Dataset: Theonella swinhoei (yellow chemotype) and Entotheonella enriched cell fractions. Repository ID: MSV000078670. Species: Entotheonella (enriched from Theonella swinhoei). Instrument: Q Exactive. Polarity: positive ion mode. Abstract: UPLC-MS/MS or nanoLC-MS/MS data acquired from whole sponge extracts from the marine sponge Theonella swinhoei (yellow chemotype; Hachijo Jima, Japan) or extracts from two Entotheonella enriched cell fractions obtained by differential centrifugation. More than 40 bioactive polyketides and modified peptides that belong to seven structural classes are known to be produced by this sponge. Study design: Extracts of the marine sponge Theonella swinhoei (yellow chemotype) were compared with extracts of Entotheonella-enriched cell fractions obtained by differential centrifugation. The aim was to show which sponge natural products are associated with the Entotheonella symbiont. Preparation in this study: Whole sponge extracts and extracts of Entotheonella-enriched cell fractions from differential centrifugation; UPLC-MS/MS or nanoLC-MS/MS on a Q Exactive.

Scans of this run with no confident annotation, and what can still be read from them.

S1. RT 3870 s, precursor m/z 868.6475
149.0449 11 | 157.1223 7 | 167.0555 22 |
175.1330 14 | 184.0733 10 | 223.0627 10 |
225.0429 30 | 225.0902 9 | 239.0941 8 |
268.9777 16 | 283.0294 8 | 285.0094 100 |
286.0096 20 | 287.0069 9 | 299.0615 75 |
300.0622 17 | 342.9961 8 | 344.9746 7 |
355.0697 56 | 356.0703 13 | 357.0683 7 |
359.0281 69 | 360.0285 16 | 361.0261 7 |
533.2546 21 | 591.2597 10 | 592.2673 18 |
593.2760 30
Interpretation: Reads as siloxane background ion. Confidence 0.95.

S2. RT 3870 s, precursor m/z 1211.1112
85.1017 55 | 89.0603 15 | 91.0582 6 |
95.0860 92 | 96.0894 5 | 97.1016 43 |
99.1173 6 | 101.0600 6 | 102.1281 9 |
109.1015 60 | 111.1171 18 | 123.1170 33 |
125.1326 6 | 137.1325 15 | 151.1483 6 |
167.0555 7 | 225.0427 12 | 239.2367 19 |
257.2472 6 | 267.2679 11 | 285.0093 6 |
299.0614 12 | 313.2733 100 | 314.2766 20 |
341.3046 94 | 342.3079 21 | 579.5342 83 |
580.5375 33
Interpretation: Small ions: 151.1483 C11H19+, 125.1326 C9H17+, 123.1170 C9H15+, 111.1171 C8H15+, 109.1015 C8H13+, 102.1281 C6H16N+, 101.0600 C5H9O2+, 99.1173 C7H15+, 97.1016 C7H13+, 95.0860 C7H11+, 89.0603 C4H9O2+, 85.1017 C6H13+.

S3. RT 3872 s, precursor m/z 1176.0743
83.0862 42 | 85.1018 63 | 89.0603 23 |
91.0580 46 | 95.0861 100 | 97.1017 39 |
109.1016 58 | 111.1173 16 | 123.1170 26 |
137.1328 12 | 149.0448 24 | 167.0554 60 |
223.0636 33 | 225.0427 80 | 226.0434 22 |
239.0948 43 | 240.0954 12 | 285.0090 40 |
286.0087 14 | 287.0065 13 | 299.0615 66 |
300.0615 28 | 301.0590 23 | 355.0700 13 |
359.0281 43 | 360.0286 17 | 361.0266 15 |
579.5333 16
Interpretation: Small ions: 137.1328 C10H17+, 123.1170 C9H15+, 111.1173 C8H15+, 109.1016 C8H13+, 97.1017 C7H13+, 95.0861 C7H11+, 89.0603 C4H9O2+, 85.1018 C6H13+, 83.0862 C6H11+.

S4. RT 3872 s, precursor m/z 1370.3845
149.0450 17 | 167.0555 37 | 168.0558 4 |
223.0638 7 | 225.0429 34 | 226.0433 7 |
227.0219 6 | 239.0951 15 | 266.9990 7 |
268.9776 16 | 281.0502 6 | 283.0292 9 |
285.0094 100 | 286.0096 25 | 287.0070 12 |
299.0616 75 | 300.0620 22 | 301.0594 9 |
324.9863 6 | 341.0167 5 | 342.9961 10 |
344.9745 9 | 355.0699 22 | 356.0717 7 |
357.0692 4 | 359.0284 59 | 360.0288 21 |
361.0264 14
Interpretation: Reads as siloxane background ion. Confidence 0.95.

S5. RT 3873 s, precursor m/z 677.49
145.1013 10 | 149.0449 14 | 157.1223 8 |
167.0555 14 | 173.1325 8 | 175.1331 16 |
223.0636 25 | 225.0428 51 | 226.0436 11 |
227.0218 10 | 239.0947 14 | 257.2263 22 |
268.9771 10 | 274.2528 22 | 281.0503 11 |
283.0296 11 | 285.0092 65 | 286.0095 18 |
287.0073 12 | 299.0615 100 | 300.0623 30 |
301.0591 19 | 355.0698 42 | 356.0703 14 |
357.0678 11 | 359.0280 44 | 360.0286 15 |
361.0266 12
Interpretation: Small ions: 145.1013 C11H13+.

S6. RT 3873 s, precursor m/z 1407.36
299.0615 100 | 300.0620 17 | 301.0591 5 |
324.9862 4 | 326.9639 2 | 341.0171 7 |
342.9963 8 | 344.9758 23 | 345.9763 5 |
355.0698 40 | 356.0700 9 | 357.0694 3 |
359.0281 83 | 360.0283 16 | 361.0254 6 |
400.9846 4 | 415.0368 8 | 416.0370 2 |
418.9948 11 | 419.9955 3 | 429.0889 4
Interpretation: Reads as siloxane background ion. Confidence 0.95.

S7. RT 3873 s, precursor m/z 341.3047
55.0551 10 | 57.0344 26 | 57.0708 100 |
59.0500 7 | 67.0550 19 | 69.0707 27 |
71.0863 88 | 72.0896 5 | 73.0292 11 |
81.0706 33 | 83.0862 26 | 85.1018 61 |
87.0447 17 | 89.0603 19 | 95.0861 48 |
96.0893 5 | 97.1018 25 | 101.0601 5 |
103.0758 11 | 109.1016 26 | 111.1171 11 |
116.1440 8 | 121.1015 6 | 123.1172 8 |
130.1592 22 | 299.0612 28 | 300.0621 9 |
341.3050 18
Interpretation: Small ions: 130.1592 C8H20N+, 123.1172 C9H15+, 121.1015 C9H13+, 116.1440 C7H18N+, 111.1171 C8H15+, 109.1016 C8H13+, 103.0758 C5H11O2+, 101.0601 C5H9O2+, 97.1018 C7H13+, 95.0861 C7H11+, 89.0603 C4H9O2+, 87.0447 C4H7O2+, 85.1018 C6H13+, 83.0862 C6H11+, 81.0706 C6H9+, 73.0292 C3H5O2+, 71.0863 C5H11+, 69.0707 C5H9+, 67.0550 C5H7+.

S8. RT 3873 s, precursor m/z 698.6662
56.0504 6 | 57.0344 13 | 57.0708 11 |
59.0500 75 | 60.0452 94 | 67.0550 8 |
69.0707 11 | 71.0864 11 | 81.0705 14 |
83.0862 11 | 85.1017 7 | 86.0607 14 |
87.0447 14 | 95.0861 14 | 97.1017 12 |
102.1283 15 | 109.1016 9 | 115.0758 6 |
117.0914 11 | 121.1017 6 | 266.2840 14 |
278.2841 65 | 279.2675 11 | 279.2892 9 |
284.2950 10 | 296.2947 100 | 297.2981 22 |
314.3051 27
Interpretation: Small ions: 121.1017 C9H13+, 117.0914 C6H13O2+, 115.0758 C6H11O2+, 109.1016 C8H13+, 102.1283 C6H16N+, 97.1017 C7H13+, 95.0861 C7H11+, 87.0447 C4H7O2+, 86.0607 C4H8NO+, 85.1017 C6H13+, 83.0862 C6H11+, 81.0705 C6H9+, 71.0864 C5H11+, 69.0707 C5H9+, 67.0550 C5H7+, 60.0452 C2H6NO+, 59.0500 C3H7O+.

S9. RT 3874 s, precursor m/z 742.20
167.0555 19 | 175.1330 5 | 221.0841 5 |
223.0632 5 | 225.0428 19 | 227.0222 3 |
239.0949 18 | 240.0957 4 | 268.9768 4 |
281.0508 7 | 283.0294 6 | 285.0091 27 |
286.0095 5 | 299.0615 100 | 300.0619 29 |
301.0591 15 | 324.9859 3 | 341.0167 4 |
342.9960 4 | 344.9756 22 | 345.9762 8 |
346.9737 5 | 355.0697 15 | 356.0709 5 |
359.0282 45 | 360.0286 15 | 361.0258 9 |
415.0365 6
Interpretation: Reads as siloxane background ion. Confidence 0.95.

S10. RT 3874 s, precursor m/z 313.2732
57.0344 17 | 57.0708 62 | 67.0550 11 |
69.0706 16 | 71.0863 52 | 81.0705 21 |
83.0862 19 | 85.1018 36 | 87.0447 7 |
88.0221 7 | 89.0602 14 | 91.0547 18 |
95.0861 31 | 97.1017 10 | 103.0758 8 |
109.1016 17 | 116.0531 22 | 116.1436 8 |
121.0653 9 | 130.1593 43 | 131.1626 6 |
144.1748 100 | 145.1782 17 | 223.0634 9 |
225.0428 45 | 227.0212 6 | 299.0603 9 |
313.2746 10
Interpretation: Small ions: 109.1016 C8H13+, 103.0758 C5H11O2+, 97.1017 C7H13+, 95.0861 C7H11+, 91.0547 C7H7+, 89.0602 C4H9O2+, 87.0447 C4H7O2+, 85.1018 C6H13+, 83.0862 C6H11+, 81.0705 C6H9+, 71.0863 C5H11+, 69.0706 C5H9+, 67.0550 C5H7+.

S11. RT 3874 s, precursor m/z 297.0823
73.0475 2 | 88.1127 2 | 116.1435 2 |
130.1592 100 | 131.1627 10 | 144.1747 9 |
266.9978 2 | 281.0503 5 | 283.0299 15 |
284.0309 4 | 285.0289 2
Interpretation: Unknown.

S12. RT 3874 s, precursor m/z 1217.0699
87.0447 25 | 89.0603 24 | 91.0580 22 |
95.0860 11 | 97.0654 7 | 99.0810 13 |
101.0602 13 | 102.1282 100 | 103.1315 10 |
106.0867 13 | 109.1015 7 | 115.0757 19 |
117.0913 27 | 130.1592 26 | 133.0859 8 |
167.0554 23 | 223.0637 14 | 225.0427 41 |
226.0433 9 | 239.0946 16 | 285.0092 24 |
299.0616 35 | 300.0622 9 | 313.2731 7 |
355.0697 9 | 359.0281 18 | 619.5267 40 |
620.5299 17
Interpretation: Small ions: 130.1592 C8H20N+, 117.0913 C6H13O2+, 115.0757 C6H11O2+, 109.1015 C8H13+, 106.0867 C4H12NO2+, 102.1282 C6H16N+, 101.0602 C5H9O2+, 99.0810 C6H11O+, 97.0654 C6H9O+, 95.0860 C7H11+, 89.0603 C4H9O2+, 87.0447 C4H7O2+.

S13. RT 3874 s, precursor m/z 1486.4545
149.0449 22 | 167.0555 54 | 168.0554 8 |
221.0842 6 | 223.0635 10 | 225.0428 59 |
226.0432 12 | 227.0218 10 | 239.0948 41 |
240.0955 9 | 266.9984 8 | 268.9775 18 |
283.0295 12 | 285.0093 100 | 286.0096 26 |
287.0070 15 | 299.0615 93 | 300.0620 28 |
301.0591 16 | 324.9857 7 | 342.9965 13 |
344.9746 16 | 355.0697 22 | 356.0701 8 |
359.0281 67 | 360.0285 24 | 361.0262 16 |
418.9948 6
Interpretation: Reads as siloxane background ion. Confidence 0.95.

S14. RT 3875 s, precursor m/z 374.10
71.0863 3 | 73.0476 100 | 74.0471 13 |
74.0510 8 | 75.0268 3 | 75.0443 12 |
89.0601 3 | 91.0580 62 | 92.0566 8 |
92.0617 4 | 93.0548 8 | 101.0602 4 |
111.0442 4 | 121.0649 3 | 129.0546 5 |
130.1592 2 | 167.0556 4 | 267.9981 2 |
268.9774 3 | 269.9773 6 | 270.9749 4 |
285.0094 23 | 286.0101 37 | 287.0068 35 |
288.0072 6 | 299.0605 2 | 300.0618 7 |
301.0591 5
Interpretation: Reads as metal adduct ion. Confidence 0.53.

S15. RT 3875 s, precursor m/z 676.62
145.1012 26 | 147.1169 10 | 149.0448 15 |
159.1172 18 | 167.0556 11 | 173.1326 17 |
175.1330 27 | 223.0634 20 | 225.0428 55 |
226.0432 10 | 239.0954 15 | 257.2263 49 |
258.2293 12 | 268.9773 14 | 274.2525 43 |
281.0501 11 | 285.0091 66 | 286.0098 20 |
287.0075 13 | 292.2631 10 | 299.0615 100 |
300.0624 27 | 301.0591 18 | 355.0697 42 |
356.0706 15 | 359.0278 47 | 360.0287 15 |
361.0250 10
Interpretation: Small ions: 173.1326 C13H17+, 159.1172 C12H15+, 147.1169 C11H15+, 145.1012 C11H13+.

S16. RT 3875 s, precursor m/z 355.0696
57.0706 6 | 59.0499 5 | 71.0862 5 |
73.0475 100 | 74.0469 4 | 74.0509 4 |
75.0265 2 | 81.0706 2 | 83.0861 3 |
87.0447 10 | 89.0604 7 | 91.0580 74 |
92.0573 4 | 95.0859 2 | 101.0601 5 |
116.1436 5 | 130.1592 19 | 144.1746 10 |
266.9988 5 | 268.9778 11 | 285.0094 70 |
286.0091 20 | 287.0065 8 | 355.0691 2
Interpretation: Reads as siloxane background ion. Confidence 0.95.

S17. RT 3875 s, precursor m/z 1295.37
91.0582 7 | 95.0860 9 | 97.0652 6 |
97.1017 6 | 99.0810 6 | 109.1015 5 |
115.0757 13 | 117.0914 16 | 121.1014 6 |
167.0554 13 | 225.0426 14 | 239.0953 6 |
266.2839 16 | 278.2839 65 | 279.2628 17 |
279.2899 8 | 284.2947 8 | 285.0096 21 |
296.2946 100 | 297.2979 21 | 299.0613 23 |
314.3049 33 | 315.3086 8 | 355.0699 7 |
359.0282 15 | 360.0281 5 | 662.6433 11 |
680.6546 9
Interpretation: Reads as siloxane background ion. A better scan would help confirm this. Confidence 0.90.

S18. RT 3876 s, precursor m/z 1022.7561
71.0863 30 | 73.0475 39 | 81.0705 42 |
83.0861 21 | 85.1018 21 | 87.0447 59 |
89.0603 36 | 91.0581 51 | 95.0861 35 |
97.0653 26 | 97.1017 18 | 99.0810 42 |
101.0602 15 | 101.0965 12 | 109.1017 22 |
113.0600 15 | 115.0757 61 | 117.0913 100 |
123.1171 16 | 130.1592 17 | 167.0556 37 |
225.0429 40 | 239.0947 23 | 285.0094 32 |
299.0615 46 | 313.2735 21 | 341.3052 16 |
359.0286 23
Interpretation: Small ions: 130.1592 C8H20N+, 123.1171 C9H15+, 117.0913 C6H13O2+, 115.0757 C6H11O2+, 113.0600 C6H9O2+, 109.1017 C8H13+, 101.0965 C6H13O+, 101.0602 C5H9O2+, 99.0810 C6H11O+, 97.1017 C7H13+, 97.0653 C6H9O+, 95.0861 C7H11+, 89.0603 C4H9O2+, 87.0447 C4H7O2+, 85.1018 C6H13+, 83.0861 C6H11+, 81.0705 C6H9+, 71.0863 C5H11+.

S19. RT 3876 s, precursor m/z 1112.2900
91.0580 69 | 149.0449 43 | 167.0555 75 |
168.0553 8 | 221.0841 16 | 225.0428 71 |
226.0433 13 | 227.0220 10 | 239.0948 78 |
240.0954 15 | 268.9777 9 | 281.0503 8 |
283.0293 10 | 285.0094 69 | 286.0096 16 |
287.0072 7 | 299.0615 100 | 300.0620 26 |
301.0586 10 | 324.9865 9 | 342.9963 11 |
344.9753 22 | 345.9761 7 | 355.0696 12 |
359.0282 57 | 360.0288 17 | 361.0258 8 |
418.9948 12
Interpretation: Reads as siloxane background ion. Confidence 0.95.
